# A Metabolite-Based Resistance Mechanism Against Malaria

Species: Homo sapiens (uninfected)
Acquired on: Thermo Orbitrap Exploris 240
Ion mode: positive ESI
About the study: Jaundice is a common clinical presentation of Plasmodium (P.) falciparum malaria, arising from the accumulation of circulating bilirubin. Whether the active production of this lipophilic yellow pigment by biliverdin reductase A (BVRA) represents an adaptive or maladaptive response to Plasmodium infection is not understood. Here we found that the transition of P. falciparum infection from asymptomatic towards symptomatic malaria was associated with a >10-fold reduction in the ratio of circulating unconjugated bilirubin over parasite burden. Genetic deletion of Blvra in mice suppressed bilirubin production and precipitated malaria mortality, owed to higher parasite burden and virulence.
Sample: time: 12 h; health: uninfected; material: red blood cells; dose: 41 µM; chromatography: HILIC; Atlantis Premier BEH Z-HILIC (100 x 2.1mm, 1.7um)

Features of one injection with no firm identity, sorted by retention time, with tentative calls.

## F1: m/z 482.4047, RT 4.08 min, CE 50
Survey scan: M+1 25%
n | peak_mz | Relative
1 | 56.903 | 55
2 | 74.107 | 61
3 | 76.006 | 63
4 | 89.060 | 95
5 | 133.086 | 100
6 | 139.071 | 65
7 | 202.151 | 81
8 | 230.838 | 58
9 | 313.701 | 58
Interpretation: Tentative composition C25H56NO7+. This scan alone may not settle the call. Much of the strong signal is not assigned to this ion.

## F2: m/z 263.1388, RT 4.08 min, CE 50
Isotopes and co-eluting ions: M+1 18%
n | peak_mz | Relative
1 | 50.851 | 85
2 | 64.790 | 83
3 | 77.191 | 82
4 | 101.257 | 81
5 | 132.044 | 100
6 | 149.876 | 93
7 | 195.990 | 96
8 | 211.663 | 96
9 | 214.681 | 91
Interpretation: Tentative composition C14H19N2O3+. This scan alone may not settle the call. Much of the strong signal is not assigned to this ion.

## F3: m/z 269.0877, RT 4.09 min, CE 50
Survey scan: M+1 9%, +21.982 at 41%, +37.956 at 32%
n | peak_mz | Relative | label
1 | 55.236 | 9 | 
2 | 123.355 | 10 | 
3 | 137.046 | 100 | C5H5N4O+ (loss of C5H8O4)
4 | 177.148 | 8 | 
5 | 257.085 | 8 | 
Interpretation: C10H13N4O5+; most likely C10H12N4O5 as [M+H]+. No structure assigned. (p = 0.76).
Chance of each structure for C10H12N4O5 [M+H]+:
- Inosine, O=c1nc[nH]c2c1ncn2C1OC(CO)C(O)C1O, p=0.37
- Allopurinol riboside, OCC1OC(n2ncc3c(O)ncnc32)C(O)C1O, p=0.08
- something else, p=0.55

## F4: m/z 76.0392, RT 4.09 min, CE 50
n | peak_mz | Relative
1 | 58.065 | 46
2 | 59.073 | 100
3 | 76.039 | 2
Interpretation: The ion is C2H6NO2+. Much of the strong signal is not assigned to this ion. The spectrum may be mixed.

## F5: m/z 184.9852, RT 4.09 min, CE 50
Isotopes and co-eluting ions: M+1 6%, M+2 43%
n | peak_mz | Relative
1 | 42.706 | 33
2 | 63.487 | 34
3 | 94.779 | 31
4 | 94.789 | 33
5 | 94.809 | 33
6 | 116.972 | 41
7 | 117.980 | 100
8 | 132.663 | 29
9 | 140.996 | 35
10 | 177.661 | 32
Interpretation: Reads as inorganic or metal-containing ion. This scan alone may not settle the call. (p = 0.78)

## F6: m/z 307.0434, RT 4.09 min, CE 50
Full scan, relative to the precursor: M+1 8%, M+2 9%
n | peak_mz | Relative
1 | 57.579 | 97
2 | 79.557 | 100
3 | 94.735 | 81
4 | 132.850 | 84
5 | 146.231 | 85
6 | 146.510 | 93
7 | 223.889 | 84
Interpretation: The ion is C10H12KN4O5+. This ion alone may not settle the call. Much of the strong signal is not assigned to this ion.

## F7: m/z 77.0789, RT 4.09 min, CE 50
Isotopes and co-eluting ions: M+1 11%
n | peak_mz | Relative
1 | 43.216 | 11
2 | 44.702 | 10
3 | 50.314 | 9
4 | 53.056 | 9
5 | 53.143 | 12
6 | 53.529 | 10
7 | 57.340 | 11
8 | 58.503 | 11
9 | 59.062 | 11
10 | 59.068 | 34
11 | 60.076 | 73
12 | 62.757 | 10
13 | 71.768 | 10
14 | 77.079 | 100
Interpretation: The ion is C3H10NO+. What was isolated is the M+1 isotope of that ion.

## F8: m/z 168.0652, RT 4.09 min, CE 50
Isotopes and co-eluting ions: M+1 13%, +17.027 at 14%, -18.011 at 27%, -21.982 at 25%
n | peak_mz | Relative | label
1 | 67.088 | 21 | 
2 | 114.095 | 22 | 
3 | 115.093 | 23 | 
4 | 120.117 | 26 | 
5 | 150.055 | 100 | C8H8NO2+ (loss of H2O)
Interpretation: C8H10NO3+; most likely C8H9NO3 as [M+H]+. No structure assigned. (p = 0.79).
Chance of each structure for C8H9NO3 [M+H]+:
- 5-oxo-3,6,7,8-tetrahydropyrrolizine-2-carboxylic acid, O=C(O)C1=CC2CCC(=O)N2C1, p=0.07
- Pyridoxal, Cc1ncc(CO)c(C=O)c1O, p=0.04
- something else, p=0.89

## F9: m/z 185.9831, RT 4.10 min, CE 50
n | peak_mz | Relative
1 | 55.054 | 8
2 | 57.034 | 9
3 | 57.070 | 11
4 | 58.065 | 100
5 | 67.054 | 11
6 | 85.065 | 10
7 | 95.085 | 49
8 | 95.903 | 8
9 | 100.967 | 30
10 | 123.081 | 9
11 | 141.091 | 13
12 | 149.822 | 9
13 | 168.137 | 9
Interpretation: Reads as inorganic or metal-containing ion. This scan alone may not settle the call. (p = 0.78) The spectrum may be mixed.

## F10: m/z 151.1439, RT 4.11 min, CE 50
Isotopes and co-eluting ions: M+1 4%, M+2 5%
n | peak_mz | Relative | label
1 | 45.034 | 12 | C2H5O+ (loss of C4H14N2O)
2 | 47.516 | 6 | 
3 | 52.663 | 5 | 
4 | 59.073 | 6 | 
5 | 75.165 | 4 | 
6 | 76.076 | 100 | C3H10NO+ (loss of C3H9NO)
7 | 94.773 | 5 | 
8 | 99.400 | 5 | 
9 | 124.621 | 5 | 
10 | 135.398 | 5 | 
Interpretation: The ion is C6H19N2O2+. Class: Organonitrogen compounds. (p = 1.00)

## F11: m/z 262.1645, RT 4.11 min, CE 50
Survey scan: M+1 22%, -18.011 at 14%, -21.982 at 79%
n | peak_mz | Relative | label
1 | 85.028 | 100 | C4H5O2+ (loss of C8H19NO3)
2 | 94.534 | 15 | 
3 | 168.930 | 16 | 
Interpretation: The ion is C12H24NO5+. This scan alone may not settle the call. (p = 0.97)

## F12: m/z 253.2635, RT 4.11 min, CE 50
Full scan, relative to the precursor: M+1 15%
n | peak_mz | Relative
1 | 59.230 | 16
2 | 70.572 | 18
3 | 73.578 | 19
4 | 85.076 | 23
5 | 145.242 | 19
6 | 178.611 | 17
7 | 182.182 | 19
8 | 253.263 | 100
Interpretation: Tentative composition C16H33N2+. This scan alone may not settle the call.

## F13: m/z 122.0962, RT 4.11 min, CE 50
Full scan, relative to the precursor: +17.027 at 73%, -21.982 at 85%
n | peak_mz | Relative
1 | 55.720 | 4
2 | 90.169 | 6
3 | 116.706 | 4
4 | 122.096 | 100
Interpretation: Tentative composition C8H12N+. This scan alone may not settle the call.

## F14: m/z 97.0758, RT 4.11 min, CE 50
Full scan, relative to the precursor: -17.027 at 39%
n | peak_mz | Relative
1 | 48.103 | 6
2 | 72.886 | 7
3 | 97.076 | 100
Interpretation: The ion is C5H9N2+. This scan alone may not settle the call.

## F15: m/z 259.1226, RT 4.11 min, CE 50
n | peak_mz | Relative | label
1 | 54.905 | 24 | 
2 | 55.164 | 22 | 
3 | 111.133 | 24 | 
4 | 117.820 | 27 | 
5 | 167.073 | 100 | C12H9N+•
Interpretation: Tentative composition C18H15N2+. This scan alone may not settle the call. (p = 0.70)
